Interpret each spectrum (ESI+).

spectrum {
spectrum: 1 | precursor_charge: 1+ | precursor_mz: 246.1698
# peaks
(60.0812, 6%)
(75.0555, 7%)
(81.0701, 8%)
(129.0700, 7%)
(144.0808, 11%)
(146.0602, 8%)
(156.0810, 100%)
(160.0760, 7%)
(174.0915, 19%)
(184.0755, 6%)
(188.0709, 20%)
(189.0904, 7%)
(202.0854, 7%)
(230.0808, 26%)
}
Ion formula probably C12H24NO4+. Some main peaks are unassigned, so the spectrum may be mixed. Observed at 87 s.

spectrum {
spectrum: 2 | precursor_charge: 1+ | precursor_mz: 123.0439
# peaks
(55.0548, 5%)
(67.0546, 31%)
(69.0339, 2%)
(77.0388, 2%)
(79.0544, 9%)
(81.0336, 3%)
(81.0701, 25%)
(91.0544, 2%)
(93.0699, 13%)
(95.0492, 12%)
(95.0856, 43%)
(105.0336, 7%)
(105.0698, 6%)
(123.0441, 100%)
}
Ion C7H7O2+, likely [M+H]+ of C7H6O2; structure open. Observed at 90 s.

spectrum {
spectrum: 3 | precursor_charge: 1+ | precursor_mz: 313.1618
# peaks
(50.9838, 2%)
(85.0287, 3%) C4H5O2+
(125.0598, 3%) C7H9O2+
(128.9606, 3%)
(151.0390, 57%) C8H7O3+
(151.0753, 2%) C9H11O2+
(168.8953, 2%)
(251.1611, 23%) C13H24NaO3+ loss of CH2O3
(256.8573, 3%)
(295.1499, 3%)
(313.1620, 100%) C14H26NaO6+ (precursor)
}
Ion C14H26NaO6+, likely [M+Na]+ of C14H26O6; structure open. Observed at 98 s.

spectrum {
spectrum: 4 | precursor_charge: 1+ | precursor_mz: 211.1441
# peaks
(165.1391, 10%) C10H17N2+ loss of CH2O2
(167.0705, 10%)
(168.0936, 3%)
(183.1167, 5%)
(193.0850, 3%)
(193.1004, 6%)
(193.1337, 81%) C11H17N2O+ loss of H2O
(194.1371, 5%)
(211.1443, 100%) C11H19N2O2+ (precursor)
}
Ion C11H19N2O2+, likely [M+H]+ of C11H18N2O2; structure open. A better scan would help confirm this. Observed at 97 s.
Ranked candidates for C11H18N2O2 [M+H]+: 8-(1H-imidazol-5-yl)octanoic acid, O=C(O)CCCCCCCc1cnc[nH]1 (34%); something else (66%)

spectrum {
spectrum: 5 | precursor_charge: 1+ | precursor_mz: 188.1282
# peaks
(55.0548, 10%) C4H7+
(71.0858, 23%) C5H11+
(74.0239, 100%) C2H4NO2+
(97.1013, 19%) C7H13+ loss of C2H5NO3
(99.0804, 35%) C6H11O+ loss of C3H7NO2
(105.0699, 8%) C8H9+ loss of CH9NO3
(115.1119, 41%) C7H15O+ loss of C2H3NO2
(128.1070, 7%) C7H14NO+ loss of C2H4O2
(129.0909, 39%) C7H13O2+ loss of C2H5NO
(142.1227, 24%) C8H16NO+ loss of CH2O2
(146.0600, 10%)
(155.0340, 10%)
(161.0963, 8%)
(170.0605, 20%)
}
Tentatively 2-amino-4-oxononanoic acid, CCCCCC(=O)CC(N)C(=O)O (C9H17NO3, [M+H]+). Class: Carboxylic acids and derivatives. Observed at 96 s.
Ranked candidates for C9H17NO3 [M+H]+: 2-amino-4-oxononanoic acid, CCCCCC(=O)CC(N)C(=O)O (65%); something else (35%)

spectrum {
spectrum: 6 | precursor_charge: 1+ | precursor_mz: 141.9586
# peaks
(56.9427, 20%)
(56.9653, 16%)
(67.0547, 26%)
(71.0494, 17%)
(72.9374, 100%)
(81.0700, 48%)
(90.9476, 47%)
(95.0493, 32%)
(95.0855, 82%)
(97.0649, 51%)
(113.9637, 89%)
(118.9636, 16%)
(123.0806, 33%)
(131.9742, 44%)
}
Probably not a sample metabolite as such: iron adduct ion, FeC3H4NO2+. Observed at 89 s.

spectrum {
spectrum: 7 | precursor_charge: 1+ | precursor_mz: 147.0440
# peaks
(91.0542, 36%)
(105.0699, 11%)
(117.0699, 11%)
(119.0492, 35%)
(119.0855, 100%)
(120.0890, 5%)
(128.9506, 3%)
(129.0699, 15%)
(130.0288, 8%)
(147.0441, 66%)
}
Ion formula C9H7O2+; adduct and structure open. Observed at 90 s.

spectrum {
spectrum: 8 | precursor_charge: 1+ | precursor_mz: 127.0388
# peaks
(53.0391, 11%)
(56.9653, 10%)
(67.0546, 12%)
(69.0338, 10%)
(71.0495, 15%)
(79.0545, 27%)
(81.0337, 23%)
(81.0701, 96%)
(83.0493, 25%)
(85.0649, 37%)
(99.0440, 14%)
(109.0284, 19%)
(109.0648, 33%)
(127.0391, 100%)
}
Ion formula C6H7O3+; adduct and structure open. Observed at 97 s.

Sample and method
Organism: Homo sapiens
Mass spectrometer: Q Exactive
Time: visit 1
Treatment: sleep restriction/sleep loss
Extract: ethanol-water (9:1)
Method: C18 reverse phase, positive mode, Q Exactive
Material: stool
Title: ONR Primary - Stool
Tags: metabolomics, GNPS, Humans, Sleep
